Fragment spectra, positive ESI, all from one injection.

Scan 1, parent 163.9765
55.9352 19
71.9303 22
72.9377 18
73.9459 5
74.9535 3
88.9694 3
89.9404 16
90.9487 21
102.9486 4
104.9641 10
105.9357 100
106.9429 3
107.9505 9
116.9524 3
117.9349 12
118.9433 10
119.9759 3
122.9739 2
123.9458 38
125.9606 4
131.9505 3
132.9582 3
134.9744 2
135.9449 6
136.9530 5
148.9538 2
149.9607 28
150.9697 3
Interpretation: Likely inorganic or metal-containing ion. tR 1 s. CE 30.

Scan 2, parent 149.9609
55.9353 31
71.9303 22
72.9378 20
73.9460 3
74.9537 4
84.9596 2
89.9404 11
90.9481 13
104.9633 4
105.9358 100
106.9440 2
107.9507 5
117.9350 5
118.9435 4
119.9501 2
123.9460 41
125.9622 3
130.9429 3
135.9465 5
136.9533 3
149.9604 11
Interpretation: Likely inorganic or metal-containing ion. tR 1 s. CE 30.

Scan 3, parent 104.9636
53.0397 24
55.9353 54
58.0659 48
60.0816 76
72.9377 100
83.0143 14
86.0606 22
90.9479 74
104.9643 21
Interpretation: Reads as iron adduct ion (FeCH5O2+). tR 2 s. CE 30.

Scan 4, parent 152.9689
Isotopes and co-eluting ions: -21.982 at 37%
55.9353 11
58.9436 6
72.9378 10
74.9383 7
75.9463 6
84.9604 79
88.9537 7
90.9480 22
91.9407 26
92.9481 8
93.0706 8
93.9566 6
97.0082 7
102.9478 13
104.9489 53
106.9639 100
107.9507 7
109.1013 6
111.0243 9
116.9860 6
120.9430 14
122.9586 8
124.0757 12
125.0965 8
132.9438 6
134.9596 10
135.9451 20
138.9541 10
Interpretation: Likely inorganic or metal-containing ion. tR 4 s. CE 30.

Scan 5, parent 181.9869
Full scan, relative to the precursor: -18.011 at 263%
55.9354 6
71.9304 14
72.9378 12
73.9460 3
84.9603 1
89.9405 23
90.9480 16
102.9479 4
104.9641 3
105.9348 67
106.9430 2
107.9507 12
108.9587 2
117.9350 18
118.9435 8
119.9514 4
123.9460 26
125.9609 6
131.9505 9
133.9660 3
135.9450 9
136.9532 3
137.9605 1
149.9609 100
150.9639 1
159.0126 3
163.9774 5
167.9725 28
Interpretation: Likely inorganic or metal-containing ion. tR 4 s. CE 30.

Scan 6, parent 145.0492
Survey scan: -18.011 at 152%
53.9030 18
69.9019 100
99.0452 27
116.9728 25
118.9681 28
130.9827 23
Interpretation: Tentative composition C6H9O4+. Possibly formed in the source. Some main peaks are unassigned, so the spectrum may be mixed. tR 4 s. CE 30.

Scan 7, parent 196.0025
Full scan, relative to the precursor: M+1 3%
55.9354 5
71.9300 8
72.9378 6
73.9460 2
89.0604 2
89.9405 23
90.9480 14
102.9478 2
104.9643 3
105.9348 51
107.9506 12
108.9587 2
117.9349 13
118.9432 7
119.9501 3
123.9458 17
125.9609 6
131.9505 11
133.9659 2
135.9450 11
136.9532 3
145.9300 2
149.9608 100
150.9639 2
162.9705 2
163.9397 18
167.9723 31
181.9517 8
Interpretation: Likely inorganic or metal-containing ion. tR 5 s. CE 30.

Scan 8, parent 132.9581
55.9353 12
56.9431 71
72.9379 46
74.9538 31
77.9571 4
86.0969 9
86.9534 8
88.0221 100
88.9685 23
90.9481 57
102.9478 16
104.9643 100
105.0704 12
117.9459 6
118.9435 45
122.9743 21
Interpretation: Likely inorganic or metal-containing ion. tR 5 s. CE 30.

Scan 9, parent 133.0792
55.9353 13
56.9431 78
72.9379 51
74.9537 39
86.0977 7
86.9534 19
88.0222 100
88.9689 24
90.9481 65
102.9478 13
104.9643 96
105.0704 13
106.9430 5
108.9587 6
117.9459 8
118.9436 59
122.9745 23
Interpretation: Likely inorganic or metal-containing ion. The spectrum may be mixed. tR 5 s. CE 30.

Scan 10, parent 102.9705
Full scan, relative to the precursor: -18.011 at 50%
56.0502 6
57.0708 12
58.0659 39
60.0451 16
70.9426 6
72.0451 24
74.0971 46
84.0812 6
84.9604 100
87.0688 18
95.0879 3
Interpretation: Losses from the precursor: H2O to 84.9604. Formula: undetermined. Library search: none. tR 6 s. CE 30.

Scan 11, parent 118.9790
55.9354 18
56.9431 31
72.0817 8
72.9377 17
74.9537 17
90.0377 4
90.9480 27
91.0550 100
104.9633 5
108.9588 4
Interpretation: Likely inorganic or metal-containing ion. tR 7 s. CE 30.

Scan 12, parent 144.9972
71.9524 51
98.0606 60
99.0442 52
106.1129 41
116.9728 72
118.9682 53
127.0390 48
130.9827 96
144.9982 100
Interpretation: Likely inorganic or metal-containing ion. tR 7 s. CE 30.

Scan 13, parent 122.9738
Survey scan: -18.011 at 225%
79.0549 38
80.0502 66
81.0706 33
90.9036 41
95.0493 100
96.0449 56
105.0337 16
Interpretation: Formula: undetermined. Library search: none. tR 8 s. CE 30.

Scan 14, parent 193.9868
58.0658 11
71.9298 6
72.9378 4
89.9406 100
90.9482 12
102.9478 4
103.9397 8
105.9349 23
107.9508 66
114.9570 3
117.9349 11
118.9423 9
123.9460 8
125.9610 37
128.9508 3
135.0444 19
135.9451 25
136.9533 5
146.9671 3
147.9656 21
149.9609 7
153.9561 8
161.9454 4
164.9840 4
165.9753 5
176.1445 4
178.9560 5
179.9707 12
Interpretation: Likely inorganic or metal-containing ion. tR 8 s. CE 30.

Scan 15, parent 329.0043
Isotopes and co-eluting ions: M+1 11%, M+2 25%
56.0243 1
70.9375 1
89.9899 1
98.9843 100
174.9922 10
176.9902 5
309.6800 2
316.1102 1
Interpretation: Ranked ion formulas (unconfirmed): C6H11N4O8P2+ 0.14. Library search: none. tR 8 s. CE 30.

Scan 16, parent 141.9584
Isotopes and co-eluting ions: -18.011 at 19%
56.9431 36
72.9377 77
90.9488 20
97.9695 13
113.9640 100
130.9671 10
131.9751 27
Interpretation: Likely inorganic or metal-containing ion. tR 8 s. CE 30.

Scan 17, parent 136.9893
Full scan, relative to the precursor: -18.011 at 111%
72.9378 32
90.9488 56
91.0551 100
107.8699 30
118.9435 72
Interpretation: Likely inorganic or metal-containing ion. tR 8 s. CE 30.

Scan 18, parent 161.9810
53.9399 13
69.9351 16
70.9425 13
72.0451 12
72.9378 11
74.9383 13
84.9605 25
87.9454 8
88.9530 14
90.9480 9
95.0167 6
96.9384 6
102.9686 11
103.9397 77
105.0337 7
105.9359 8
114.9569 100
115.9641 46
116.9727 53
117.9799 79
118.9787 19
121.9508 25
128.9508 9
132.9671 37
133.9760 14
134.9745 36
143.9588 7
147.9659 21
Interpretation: Likely inorganic or metal-containing ion. tR 9 s. CE 30.

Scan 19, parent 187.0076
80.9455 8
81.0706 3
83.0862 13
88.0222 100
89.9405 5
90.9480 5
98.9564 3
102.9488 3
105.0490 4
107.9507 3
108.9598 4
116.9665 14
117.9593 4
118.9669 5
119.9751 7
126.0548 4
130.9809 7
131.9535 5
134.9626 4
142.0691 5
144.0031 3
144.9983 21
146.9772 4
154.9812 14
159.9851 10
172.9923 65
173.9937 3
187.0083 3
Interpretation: Formula: undetermined. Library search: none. The spectrum may be mixed. tR 9 s. CE 30.

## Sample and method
Organism: Homo sapiens
Mass spectrometer: Agilent 6545 QTOF
Strain: MDA-MB-231
Genotype: control (empty vector)
Material: breast cancer cells
Extract: 80% methanol
This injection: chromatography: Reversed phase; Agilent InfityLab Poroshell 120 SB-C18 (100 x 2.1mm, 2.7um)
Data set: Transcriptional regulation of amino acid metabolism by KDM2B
